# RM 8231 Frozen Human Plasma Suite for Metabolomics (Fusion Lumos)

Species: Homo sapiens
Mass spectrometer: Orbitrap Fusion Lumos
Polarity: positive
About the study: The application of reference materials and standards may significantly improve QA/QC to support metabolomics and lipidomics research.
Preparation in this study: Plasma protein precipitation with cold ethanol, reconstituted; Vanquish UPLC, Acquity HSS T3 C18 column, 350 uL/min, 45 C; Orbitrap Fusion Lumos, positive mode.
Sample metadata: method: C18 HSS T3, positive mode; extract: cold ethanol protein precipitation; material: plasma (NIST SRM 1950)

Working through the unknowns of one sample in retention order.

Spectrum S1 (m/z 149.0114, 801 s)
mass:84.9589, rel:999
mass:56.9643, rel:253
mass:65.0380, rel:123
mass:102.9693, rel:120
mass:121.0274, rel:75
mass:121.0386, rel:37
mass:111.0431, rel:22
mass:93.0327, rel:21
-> Probably not a sample metabolite as such: calcium adduct ion, CaC3H9O4+. This scan alone may not settle the call.

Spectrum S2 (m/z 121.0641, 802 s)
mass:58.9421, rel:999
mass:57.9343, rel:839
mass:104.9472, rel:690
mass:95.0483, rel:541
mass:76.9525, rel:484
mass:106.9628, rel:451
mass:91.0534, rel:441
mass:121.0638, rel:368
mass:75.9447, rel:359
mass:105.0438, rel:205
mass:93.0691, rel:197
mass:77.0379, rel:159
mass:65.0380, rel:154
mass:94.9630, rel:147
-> Peaks explained: 95.0483 C6H7O+, 93.0691 C7H9+, 91.0534 C7H7+, 77.0379 C6H5+, 65.0380 C5H5+. Ion formula probably C8H9O+. Much of the strong signal is not assigned to this ion.

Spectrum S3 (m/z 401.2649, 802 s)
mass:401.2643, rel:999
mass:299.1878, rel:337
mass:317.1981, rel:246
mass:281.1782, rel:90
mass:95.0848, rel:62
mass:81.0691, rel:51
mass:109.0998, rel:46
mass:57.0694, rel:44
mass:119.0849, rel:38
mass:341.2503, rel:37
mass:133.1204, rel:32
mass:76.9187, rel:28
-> Composition C23H38NaO4+; not identified further. This ion alone may not settle the call.

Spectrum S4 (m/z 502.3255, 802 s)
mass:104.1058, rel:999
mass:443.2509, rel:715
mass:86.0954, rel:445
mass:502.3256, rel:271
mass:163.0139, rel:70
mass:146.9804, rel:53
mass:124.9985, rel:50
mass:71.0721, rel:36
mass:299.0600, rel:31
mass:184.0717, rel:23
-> Likely formula C24H50NO6P ([M+Na]+, ion C24H50NNaO6P+). Class: Glycerophospholipids.

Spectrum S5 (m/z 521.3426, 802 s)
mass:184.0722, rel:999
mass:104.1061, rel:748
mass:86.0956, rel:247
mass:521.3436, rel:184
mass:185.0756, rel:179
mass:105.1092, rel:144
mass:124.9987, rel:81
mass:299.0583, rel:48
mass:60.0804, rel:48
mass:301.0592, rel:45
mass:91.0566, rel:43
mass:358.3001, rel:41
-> Tentatively the lipid LPC 18:2 (C26H50NO7P, [M+H]+). What was isolated is the M+1 isotope of that ion.

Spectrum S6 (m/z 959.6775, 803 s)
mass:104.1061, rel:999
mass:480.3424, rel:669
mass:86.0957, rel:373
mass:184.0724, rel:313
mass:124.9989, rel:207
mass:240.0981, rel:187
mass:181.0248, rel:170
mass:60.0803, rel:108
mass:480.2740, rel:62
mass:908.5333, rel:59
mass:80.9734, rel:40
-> Peaks explained: 104.1061 C5H14NO+, 86.0957 C5H12N+. Ion formula probably C48H101N2O12P2+.

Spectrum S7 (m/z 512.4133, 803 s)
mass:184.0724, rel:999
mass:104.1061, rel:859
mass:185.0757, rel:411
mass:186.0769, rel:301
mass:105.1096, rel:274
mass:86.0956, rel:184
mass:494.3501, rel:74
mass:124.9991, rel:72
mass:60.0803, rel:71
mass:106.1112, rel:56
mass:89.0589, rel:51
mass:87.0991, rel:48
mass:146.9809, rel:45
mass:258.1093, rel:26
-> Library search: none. No formula scored well. Small ions: 104.1061 C5H14NO+, 89.0589 C4H9O2+, 86.0956 C5H12N+, 60.0803 C3H10N+.

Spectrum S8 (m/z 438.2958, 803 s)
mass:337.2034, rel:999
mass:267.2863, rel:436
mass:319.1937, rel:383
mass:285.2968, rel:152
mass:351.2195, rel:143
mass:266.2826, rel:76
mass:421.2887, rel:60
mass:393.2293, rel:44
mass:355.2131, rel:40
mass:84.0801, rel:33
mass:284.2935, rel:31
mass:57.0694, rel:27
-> Composition C21H45NO6P+; not identified further. This scan alone may not settle the call.

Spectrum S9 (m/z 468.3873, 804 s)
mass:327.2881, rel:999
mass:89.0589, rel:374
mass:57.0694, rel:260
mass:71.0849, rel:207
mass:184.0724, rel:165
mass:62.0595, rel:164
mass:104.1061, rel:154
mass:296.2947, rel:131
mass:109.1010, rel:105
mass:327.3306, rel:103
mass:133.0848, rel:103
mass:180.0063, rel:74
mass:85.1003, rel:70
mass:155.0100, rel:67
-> Ion formula probably C24H54NO7+. The call may need more than this one scan.

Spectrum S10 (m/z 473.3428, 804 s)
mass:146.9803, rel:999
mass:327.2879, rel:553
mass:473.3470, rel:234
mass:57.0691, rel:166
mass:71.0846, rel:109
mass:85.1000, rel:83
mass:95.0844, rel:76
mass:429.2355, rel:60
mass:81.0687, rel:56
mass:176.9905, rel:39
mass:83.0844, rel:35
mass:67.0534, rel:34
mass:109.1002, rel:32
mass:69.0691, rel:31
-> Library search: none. No formula scored well. Small ions: 95.0844 C7H11+, 85.1000 C6H13+, 81.0687 C6H9+, 71.0846 C5H11+, 57.0691 C4H9+.

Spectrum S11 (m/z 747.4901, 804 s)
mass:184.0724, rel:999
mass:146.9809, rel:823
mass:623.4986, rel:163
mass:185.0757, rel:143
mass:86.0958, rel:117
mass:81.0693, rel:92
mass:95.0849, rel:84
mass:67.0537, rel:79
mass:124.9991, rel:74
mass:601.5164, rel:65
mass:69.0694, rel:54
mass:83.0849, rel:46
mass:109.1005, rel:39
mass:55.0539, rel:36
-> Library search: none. No formula scored well. Small ions: 95.0849 C7H11+, 86.0958 C5H12N+, 81.0693 C6H9+, 69.0694 C5H9+, 67.0537 C5H7+.

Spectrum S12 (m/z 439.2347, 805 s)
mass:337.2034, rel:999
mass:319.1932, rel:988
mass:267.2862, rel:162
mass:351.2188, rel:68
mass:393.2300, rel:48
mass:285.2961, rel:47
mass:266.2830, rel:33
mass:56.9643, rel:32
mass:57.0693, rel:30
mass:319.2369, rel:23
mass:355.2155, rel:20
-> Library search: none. Ranked ion formulas (unconfirmed): C20H41O6P2+ (score 0.38, explains 66%); C21H35N4O4S+ (score 0.09, explains 71%).

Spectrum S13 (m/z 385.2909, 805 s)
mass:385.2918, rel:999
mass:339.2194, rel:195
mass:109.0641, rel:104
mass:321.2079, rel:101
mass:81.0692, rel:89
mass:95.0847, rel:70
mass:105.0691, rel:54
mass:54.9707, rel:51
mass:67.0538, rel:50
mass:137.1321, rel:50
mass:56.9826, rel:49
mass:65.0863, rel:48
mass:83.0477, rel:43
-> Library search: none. No formula scored well. Small ions: 109.0641 C7H9O+, 105.0691 C8H9+, 95.0847 C7H11+, 81.0692 C6H9+, 67.0538 C5H7+.

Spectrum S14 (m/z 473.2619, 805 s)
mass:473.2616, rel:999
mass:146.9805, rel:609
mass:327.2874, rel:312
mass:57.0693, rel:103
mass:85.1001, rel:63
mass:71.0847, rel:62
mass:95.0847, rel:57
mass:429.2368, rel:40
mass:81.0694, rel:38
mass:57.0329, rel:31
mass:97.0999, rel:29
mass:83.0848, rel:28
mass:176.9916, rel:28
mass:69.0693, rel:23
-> Ion formula probably C22H43NaO7P+. This ion alone may not settle the call.

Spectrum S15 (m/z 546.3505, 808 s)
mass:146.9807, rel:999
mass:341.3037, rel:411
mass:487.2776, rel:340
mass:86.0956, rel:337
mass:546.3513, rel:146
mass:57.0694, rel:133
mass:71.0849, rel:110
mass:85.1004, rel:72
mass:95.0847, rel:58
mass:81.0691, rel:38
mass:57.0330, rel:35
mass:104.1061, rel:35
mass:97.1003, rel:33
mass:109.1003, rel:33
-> Likely formula C26H54NO7P ([M+Na]+, ion C26H54NNaO7P+). Class: Glycerophospholipids.

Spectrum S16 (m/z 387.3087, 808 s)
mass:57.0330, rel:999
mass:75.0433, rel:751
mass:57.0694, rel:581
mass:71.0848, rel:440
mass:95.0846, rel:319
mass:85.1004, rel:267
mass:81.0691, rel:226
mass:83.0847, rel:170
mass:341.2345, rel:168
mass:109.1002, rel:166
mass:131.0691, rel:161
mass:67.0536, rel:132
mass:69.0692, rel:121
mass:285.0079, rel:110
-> Assigned ions: 75.0433 C3H7O2+, 57.0330 C3H5O+. Likely formula C22H42O5 ([M+H]+, ion C22H43O5+).

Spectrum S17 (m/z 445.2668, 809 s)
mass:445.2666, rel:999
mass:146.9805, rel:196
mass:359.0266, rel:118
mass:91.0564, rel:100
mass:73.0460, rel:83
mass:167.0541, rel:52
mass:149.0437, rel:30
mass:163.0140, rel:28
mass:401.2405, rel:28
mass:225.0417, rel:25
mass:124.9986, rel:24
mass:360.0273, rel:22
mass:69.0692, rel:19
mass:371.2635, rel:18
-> Ion formula probably C21H43NaO6P+. Possibly formed in the source.

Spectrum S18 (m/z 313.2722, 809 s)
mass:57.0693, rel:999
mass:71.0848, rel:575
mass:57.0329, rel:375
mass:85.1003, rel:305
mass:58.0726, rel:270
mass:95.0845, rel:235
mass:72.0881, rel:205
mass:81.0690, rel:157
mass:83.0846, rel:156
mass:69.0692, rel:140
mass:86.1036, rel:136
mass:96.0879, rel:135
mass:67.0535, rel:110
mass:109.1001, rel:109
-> Tentatively the lipid MG 16:0 (C19H38O4, [M+H-H2O]+).

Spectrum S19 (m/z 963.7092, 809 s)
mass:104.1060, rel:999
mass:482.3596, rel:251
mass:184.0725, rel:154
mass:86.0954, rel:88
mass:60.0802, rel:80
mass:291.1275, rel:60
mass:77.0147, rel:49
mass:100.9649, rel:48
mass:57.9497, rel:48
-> Ion formula probably C48H105N2O12P2+. Class: Glycerophospholipids.

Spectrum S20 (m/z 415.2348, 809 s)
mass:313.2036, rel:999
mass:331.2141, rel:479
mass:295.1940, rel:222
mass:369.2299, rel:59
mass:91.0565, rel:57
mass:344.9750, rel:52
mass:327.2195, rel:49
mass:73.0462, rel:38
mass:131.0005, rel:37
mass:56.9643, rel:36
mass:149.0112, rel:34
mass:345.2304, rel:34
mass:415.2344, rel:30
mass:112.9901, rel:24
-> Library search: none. Ranked ion formulas (unconfirmed): C18H41O6P2+ (score 0.32, explains 63%).

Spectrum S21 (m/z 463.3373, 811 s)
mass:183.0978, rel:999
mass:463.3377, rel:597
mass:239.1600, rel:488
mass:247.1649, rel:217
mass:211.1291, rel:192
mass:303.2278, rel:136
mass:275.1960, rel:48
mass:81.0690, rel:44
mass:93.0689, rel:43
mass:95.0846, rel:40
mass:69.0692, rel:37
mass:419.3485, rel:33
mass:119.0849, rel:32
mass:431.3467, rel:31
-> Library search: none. No formula scored well.

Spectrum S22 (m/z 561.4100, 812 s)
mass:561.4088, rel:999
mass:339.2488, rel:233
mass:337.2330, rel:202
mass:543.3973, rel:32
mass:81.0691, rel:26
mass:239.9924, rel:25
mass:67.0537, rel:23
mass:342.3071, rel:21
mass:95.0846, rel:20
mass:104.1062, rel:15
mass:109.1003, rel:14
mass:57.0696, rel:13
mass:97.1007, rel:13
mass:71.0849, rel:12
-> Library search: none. No formula scored well. Losses from the precursor: H2O to 543.3973. Small ions: 109.1003 C8H13+, 104.1062 C5H14NO+, 95.0846 C7H11+, 81.0691 C6H9+, 67.0537 C5H7+.

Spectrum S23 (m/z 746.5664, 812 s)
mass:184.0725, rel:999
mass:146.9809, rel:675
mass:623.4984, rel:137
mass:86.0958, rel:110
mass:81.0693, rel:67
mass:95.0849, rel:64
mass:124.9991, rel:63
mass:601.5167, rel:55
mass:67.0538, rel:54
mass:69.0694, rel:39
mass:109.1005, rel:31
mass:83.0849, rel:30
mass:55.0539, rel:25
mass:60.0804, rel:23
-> Main product ions: 601.5167 C39H69O4+, 184.0725 C5H15NO4P+, 124.9991 C2H6O4P+, 95.0849 C7H11+, 86.0958 C5H12N+, 81.0693 C6H9+. Likely the lipid PC 33:1 (C41H80NO8P, [M+H]+).

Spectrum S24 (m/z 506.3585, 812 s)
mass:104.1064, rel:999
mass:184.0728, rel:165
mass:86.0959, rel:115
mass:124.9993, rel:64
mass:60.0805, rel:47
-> Likely the lipid LPC O-18:2 (C26H52NO6P, [M+H]+).

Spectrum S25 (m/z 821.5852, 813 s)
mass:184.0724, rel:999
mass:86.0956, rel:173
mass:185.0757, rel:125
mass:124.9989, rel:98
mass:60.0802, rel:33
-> Ion formula probably C47H83NO8P+.

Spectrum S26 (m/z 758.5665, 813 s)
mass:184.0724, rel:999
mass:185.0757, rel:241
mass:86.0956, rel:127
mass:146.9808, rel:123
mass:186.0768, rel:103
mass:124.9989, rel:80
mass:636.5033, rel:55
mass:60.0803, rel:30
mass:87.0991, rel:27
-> Tentatively the lipid PC 34:2 (C42H80NO8P, [M+H]+).

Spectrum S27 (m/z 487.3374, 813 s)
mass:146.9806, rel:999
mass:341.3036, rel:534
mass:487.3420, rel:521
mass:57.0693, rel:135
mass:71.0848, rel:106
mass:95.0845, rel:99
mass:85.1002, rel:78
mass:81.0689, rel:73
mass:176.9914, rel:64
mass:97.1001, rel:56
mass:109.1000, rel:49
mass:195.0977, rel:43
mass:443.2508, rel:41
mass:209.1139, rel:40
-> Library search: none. No formula scored well. Small ions: 95.0845 C7H11+, 85.1002 C6H13+, 81.0689 C6H9+, 71.0848 C5H11+, 57.0693 C4H9+.

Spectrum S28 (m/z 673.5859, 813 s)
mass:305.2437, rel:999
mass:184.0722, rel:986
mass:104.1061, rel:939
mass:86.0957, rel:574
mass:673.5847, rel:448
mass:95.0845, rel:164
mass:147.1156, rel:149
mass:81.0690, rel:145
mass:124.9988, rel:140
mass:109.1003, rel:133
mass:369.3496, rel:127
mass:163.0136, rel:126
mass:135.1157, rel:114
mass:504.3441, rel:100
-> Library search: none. No formula scored well. Small ions: 147.1156 C11H15+, 104.1061 C5H14NO+, 95.0845 C7H11+, 86.0957 C5H12N+, 81.0690 C6H9+.

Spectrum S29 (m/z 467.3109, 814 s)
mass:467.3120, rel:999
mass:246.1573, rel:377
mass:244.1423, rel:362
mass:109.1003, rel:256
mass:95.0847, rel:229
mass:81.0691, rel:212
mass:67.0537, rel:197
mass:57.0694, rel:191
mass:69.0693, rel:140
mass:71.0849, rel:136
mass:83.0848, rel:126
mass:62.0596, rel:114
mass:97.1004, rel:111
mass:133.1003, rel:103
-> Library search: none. No formula scored well. Small ions: 109.1003 C8H13+, 95.0847 C7H11+, 81.0691 C6H9+, 67.0537 C5H7+, 57.0694 C4H9+.
